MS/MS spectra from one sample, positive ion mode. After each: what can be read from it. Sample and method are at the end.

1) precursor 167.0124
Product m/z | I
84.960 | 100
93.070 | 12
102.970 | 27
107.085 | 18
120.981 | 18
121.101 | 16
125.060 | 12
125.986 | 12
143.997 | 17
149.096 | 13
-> Likely calcium adduct ion: CaC5H7N2O2+. This scan alone may not settle the call. Eluted at 5.6 min.

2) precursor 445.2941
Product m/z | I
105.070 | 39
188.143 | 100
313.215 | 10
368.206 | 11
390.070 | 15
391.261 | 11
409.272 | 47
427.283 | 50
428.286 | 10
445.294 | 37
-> Ion C27H41O5+, likely [M+H]+ of C27H40O5; structure open. Eluted at 5.3 min.
Peak formulas, by exact mass: 445.294 precursor | 427.283 C27H39O4+ (H2O lost) | 409.272 C27H37O3+ (2 H2O lost) | 391.261 C27H35O2+ (3 H2O lost) | 313.215 C21H29O2+ | 105.070 C8H9+

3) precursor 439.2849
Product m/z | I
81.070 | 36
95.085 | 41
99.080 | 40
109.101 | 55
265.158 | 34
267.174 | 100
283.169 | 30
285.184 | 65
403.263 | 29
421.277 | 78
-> Low-mass fragments fit 109.101 C8H13+, 99.080 C6H11O+, 95.085 C7H11+, 81.070 C6H9+. Eluted at 5.2 min.

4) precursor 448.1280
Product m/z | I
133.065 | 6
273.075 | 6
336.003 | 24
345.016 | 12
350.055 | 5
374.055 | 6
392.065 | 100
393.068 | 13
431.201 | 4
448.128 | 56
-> Reads as metal adduct ion. Eluted at 5.5 min.

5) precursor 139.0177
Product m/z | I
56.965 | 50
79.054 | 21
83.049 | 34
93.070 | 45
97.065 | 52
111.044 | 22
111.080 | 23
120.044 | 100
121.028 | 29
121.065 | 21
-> Likely calcium adduct ion: CaC4H7N2O+. This scan alone may not settle the call. Eluted at 5.3 min.

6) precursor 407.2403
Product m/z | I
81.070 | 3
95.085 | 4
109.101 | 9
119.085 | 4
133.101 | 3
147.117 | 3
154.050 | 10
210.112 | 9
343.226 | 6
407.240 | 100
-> Ion formula probably C23H35O6+. This scan alone may not settle the call. Eluted at 5.6 min.
Peak formulas, by exact mass: 407.240 precursor | 343.226 C22H31O3+ (CH2O2 + H2O lost) | 147.117 C11H15+ | 133.101 C10H13+ | 119.085 C9H11+ | 109.101 C8H13+ | 95.085 C7H11+ | 81.070 C6H9+

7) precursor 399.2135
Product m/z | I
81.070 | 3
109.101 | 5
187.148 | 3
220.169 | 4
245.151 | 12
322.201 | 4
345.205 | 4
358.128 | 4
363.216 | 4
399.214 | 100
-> Ion C22H32NaO5+, likely [M+Na]+ of C22H32O5; structure open. Eluted at 5.2 min.
Peak formulas, by exact mass: 399.214 precursor | 363.216 C21H31O5+ (CHNa lost) | 345.205 C21H29O4+ (CH3NaO lost) | 245.151 C14H22NaO2+ | 187.148 C14H19+ | 109.101 C8H13+ | 81.070 C6H9+

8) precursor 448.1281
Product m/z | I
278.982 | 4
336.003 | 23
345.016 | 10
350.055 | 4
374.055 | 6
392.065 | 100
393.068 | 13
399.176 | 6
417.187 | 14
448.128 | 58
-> Reads as metal adduct ion. Eluted at 5.3 min.

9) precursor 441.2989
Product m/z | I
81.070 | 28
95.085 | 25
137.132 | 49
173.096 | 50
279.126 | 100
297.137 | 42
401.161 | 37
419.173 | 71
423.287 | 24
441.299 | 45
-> The ion is C28H41O4+. Eluted at 5.4 min.
Peak formulas, by exact mass: 441.299 precursor | 423.287 C28H39O3+ (H2O lost) | 173.096 C12H13O+ | 137.132 C10H17+ | 95.085 C7H11+ | 81.070 C6H9+

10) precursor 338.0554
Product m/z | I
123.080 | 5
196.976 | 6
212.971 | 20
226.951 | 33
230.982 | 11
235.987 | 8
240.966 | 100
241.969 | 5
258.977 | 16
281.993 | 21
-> Reads as inorganic or metal-containing ion. Eluted at 5.6 min.

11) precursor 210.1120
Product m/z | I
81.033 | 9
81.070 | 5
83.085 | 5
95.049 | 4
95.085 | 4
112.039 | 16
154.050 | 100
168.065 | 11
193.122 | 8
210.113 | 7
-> Ion C11H16NO3+, likely [M+H]+ of C11H15NO3; structure open. Eluted at 5.5 min.
Peak formulas, by exact mass: 210.113 precursor | 168.065 C8H10NO3+ (C3H6 lost) | 154.050 C7H8NO3+ (C4H8 lost) | 112.039 C5H6NO2+ (C6H10O lost) | 95.085 C7H11+ | 95.049 C6H7O+ | 83.085 C6H11+ | 81.070 C6H9+ | 81.033 C5H5O+

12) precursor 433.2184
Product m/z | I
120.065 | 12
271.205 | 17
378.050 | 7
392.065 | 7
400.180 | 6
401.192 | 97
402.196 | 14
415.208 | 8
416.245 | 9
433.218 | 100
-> Ion formula probably C22H34NaO7+. This scan alone may not settle the call. Eluted at 5.3 min.
Peak formulas, by exact mass: 433.218 precursor | 415.208 C22H32NaO6+ (H2O lost) | 401.192 C21H30NaO6+ (CH4O lost) | 271.205 C19H27O+

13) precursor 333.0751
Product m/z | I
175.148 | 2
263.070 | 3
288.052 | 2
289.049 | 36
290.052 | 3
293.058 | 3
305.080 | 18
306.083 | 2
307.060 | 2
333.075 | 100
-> Ion C20H13O5+, likely [M+H]+ of C20H12O5; structure open. Eluted at 5.2 min.
Peak formulas, by exact mass: 333.075 precursor | 307.060 C18H11O5+ (C2H2 lost) | 305.080 C19H13O4+ (CO lost) | 263.070 C17H11O3+ (C3H2O2 lost)
Ranked candidates for C20H12O5 [M+H]+: 1,4,9-trihydroxy-1,2-dihydroperylene-3,10-dione, O=c1ccc2c3c(c4ccc(O)c5c(=O)ccc2c45)C(O)CC(O)=c13, p=11% | not listed, p=89%

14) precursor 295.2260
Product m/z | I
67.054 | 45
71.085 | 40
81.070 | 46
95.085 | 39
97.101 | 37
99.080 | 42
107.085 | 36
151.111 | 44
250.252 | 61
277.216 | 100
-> Tentatively the lipid FA 18:3;O (C18H30O3, [M+H]+). Eluted at 5.6 min.
Peak formulas, by exact mass: 277.216 C18H29O2+ (H2O lost) | 151.111 C10H15O+ | 107.085 C8H11+ | 99.080 C6H11O+ | 97.101 C7H13+ | 95.085 C7H11+ | 81.070 C6H9+ | 71.085 C5H11+ | 67.054 C5H7+

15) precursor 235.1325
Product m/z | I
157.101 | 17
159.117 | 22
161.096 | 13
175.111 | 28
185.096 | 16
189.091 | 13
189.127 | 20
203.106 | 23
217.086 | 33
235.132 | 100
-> Ion C14H19O3+, likely [M+H]+ of C14H18O3; structure open. Class: Pyrans. Eluted at 5.6 min.
Peak formulas, by exact mass: 235.132 precursor | 203.106 C13H15O2+ (CH4O lost) | 189.127 C13H17O+ (CH2O2 lost) | 189.091 C12H13O2+ (C2H6O lost) | 185.096 C13H13O+ (CH6O2 lost) | 175.111 C12H15O+ (C2H4O2 lost) | 161.096 C11H13O+ (C3H6O2 lost) | 159.117 C12H15+ (C2H4O3 lost) | 157.101 C12H13+ (C2H6O3 lost)
Ranked candidates for C14H18O3 [M+H]+: Phomenin B, CC=C(C)C=C(C)c1cc(OC)c(C)c(=O)o1, p=28% | CC=C(C)C=C(C)c1oc(=O)cc(OC)c1C, p=14% | CCC=C(C)C=Cc1cc(OC)c(C)c(=O)o1, p=4% | not listed, p=54%

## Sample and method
Sample origin: Alternaria
Acquired on: Q Exactive
Material: fungal culture extract
Extract: ethyl acetate
Time: 3 weeks
Method: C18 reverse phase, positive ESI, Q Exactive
Study: Chemical and Genetic Fungal Diversity
Keywords: LCMS, ALTERNARIA
Accession: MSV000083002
